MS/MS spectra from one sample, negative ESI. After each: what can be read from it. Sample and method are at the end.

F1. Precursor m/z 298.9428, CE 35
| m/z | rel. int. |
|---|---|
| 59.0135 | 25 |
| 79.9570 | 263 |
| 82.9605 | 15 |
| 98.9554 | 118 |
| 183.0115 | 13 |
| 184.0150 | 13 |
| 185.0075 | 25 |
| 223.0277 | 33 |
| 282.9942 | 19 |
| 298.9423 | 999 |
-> Reads as inorganic or metal-containing ion. A better scan would help confirm this. (p = 0.78). Elutes at 0.9 min.

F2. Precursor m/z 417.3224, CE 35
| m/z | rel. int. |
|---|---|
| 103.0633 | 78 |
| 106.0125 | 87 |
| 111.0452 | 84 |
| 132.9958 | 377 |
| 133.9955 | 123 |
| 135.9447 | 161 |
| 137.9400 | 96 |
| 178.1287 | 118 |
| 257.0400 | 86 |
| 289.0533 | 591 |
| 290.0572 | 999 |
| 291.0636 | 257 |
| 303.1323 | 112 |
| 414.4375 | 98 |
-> Ion formula probably C23H45O6-. A better scan would help confirm this. Some main peaks are unassigned, so the spectrum may be mixed. Elutes at 0.9 min.

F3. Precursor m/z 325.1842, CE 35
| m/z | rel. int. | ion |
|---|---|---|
| 170.0040 | 14 |  |
| 183.0118 | 324 | C8H7O3S- |
| 325.1836 | 999 | C18H29O3S- (precursor) |
-> [M-H]- of C18H30O3S; a weak lead is 4-dodecan-6-ylbenzenesulfonic acid, CCCCCCC(CCCCC)c1ccc(S(=O)(=O)O)cc1 or something close to it. (p = 0.52). Elutes at 0.9 min.
Chance of each structure for C18H30O3S [M-H]-: 4-dodecan-3-ylbenzenesulfonic acid, CCCCCCCCCC(CC)c1ccc(S(=O)(=O)O)cc1: 0.30 | 4-dodecan-2-ylbenzenesulfonic acid, CCCCCCCCCCC(C)c1ccc(S(=O)(=O)O)cc1: 0.09 | 4-dodecan-6-ylbenzenesulfonic acid, CCCCCCC(CCCCC)c1ccc(S(=O)(=O)O)cc1: 0.03 | 4-(4,6,8-trimethylnonan-3-yl)benzenesulfonic acid, CCC(c1ccc(S(=O)(=O)O)cc1)C(C)CC(C)CC(C)C: 0.03 | none of these: 0.55

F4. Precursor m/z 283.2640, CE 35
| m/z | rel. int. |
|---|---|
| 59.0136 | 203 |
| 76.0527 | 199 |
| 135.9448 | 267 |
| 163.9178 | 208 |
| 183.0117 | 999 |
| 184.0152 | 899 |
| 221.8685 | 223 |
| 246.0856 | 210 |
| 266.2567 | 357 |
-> Ion formula probably C18H35O2-. Some main peaks are unassigned, so the spectrum may be mixed. Elutes at 1.0 min.

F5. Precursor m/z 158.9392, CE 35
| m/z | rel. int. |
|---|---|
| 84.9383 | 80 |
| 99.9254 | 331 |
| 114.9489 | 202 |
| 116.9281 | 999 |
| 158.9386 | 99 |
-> Reads as inorganic or metal-containing ion. (p = 0.80). Elutes at 0.9 min.

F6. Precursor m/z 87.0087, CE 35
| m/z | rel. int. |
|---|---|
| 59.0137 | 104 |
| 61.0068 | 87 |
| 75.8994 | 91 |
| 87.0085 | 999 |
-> C3H3O3-; most likely C3H4O3 as [M-H]-. No structure assigned. Elutes at 0.9 min.

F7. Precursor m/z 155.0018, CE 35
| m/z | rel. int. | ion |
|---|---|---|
| 59.0135 | 999 | C2H3O2- |
-> Ion formula probably C3H7O5S-. The call may need more than this one scan. (p = 0.84). Elutes at 0.9 min.
Chance of each structure for C3H8O5S [M-H]-: LLQ, O=S(=O)(O)CC(O)CO: 0.45 | 2,2-dihydroxypropane-1-sulfonic acid, CC(O)(O)CS(=O)(=O)O: 0.03 | none of these: 0.52

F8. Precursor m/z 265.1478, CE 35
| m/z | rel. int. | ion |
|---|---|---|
| 59.0135 | 130 | C2H3O2- |
| 96.9597 | 999 | HO4S- |
| 265.1472 | 844 | C12H25O4S- (precursor) |
-> Likely Dodecyl sulfate, CCCCCCCCCCCCOS(=O)(=O)O or a close isomer (C12H26O4S, [M-H]-). (p = 0.79). Elutes at 0.9 min.
Chance of each structure for C12H26O4S [M-H]-: Dodecyl sulfate, CCCCCCCCCCCCOS(=O)(=O)O: 0.79 | none of these: 0.21

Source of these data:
Sample origin: Homo sapiens
Mass spectrometer: Thermo Orbitrap Fusion Lumos Tribrid
Material: pre-infusion CD19 CAR-T cells
Clinical group: leukemia
Method: HILIC negative mode
This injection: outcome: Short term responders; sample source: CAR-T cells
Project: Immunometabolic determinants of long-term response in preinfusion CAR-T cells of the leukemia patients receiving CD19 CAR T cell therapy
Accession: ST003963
